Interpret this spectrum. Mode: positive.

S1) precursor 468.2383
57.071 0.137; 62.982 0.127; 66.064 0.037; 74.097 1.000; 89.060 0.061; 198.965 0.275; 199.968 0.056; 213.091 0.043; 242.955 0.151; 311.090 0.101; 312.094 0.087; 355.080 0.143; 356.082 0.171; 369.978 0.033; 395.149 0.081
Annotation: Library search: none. No formula scored well. Low-mass fragments fit 89.060 C4H9O2+, 74.097 C4H12N+. Retention time: 9.8 min.

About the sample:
Acquired on: Q Exactive HF
Study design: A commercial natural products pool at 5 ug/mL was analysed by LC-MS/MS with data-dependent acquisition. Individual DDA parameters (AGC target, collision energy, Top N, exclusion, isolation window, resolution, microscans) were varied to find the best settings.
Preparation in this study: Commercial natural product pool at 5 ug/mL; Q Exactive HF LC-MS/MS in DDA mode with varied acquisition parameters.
Dose: 5 ug/mL
Material: commercial natural products pool
Method: DDA, AGC target 5E5
Project: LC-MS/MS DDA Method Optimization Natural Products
